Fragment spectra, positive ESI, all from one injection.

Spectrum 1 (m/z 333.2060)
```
69.0696   0.41 <C5H9+>
115.0751   0.52 <C6H11O2+>
119.0853   0.22 <C9H11+>
129.0908   1.00 <C7H13O2+>
133.1010   0.17 <C10H13+>
147.1166   0.34 <C11H15+>
165.0908   0.25 <C10H13O2+>
165.1272   0.16 <C11H17O+>
175.1115   0.19 <C12H15O+>
193.1222   0.60 <C12H17O2+>
225.1484   0.30 <C13H21O3+>
257.1746   0.17 <C14H25O4+ loss of C6H4>
285.1698   0.26
303.1804   0.35
```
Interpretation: Likely formula C20H28O4 ([M+H]+, ion C20H29O4+). Retention 572 s.

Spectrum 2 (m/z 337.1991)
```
69.0696   0.17 <C5H9+>
81.0695   0.19 <C6H9+>
93.0696   0.16 <C7H9+>
95.0852   0.20 <C7H11+>
107.0852   0.19 <C8H11+>
109.1009   0.21 <C8H13+>
119.0852   0.19 <C9H11+>
121.1009   0.18 <C9H13+>
135.0801   0.13 <C9H11O+>
147.1166   0.16 <C11H15+>
175.1114   0.13 <C12H15O+>
305.1745   0.15
305.2108   0.27
337.1987   1.00 <precursor>
```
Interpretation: Likely formula C17H30O5 ([M+Na]+, ion C17H30NaO5+). This ion alone may not settle the call. Retention 583 s.

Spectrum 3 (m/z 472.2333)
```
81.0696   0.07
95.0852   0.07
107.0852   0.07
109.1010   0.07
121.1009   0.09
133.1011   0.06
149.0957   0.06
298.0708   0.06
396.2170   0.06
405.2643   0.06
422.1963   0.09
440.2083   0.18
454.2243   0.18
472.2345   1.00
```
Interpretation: Fragments with one fitting formula: 149.0957 C10H13O+, 133.1011 C10H13+, 121.1009 C9H13+, 109.1010 C8H13+, 107.0852 C8H11+, 95.0852 C7H11+, 81.0696 C6H9+. Retention 586 s.

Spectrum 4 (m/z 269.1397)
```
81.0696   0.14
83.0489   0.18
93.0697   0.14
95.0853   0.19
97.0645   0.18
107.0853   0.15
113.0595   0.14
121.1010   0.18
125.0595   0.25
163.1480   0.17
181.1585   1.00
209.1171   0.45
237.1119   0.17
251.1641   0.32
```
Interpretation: Neutral losses: CH4O to 237.1119, C2H4O2 to 209.1171. Fragments with one fitting formula: 163.1480 C12H19+, 125.0595 C7H9O2+, 121.1010 C9H13+, 113.0595 C6H9O2+, 107.0853 C8H11+, 97.0645 C6H9O+, 95.0853 C7H11+, 93.0697 C7H9+, 83.0489 C5H7O+, 81.0696 C6H9+. Retention 588 s.

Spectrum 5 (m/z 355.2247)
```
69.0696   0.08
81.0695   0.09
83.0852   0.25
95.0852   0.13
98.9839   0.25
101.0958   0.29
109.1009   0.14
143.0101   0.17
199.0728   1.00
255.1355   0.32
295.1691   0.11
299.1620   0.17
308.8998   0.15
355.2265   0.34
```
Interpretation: Tentative composition C23H31O3+. Retention 605 s.

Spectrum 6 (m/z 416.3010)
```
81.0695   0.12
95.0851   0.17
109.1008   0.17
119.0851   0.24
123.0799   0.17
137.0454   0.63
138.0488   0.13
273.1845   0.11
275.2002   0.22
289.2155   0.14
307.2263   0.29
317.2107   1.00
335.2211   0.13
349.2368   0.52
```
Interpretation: Fragments with one fitting formula: 137.0454 C5H5N4O+, 123.0799 C8H11O+, 119.0851 C9H11+, 109.1008 C8H13+, 95.0851 C7H11+, 81.0695 C6H9+. Retention 630 s.

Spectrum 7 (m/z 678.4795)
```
85.1008   0.22 <C6H13+>
87.0438   0.23 <C4H7O2+>
89.0594   1.00 <C4H9O2+>
121.0644   0.17 <C8H9O+>
131.0700   0.11 <C6H11O3+>
133.0857   0.81 <C6H13O3+>
147.0802   0.14 <C10H11O+>
165.0908   0.14 <C10H13O2+>
177.1118   0.27 <C8H17O4+>
221.1384   0.08 <C10H21O5+>
247.2055   0.37 <C17H27O+>
291.2317   0.59 <C19H31O2+>
661.4523   0.59 <C35H65O11+ loss of NH3>
678.4794   0.65 <precursor>
```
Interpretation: Tentatively CCCCCCCCCc1ccc(OCCOCCOCCOCCOCCOCCOCCOCCOCCOCCO)cc1 or a related isomer (C35H64O11, [M+NH4]+). Class: Phenol ethers. Retention 631 s.
Candidates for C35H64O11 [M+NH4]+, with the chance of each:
  CCCCCCCCCc1ccc(OCCOCCOCCOCCOCCOCCOCCOCCOCCOCCO)cc1: 18%
  CCCCCCC(C)(C)c1ccc(OCCOCCOCCOCCOCCOCCOCCOCCOCCOCCO)cc1: 14%
  CC(C)CC(C)CC(C)c1ccc(OCCOCCOCCOCCOCCOCCOCCOCCOCCOCCO)cc1: 6%
  not listed: 62%

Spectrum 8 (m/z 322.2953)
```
71.0852   0.58 <C5H11+>
89.0594   0.42
97.1008   0.16 <C7H13+>
99.0801   0.36 <C6H11O+>
107.0853   0.12 <C8H11+>
125.0958   0.28 <C8H13O+>
133.0857   0.09
151.0962   0.39 <C6H15O4+>
153.0907   0.09
164.1067   0.30
192.1380   1.00
203.1275   0.20
224.1641   0.10
290.2112   0.62
```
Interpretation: Likely formula C17H36O4 ([M+NH4]+, ion C17H40NO4+). Class: Organooxygen compounds. Retention 633 s.

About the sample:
Instrument: Orbitrap Fusion Lumos
Sample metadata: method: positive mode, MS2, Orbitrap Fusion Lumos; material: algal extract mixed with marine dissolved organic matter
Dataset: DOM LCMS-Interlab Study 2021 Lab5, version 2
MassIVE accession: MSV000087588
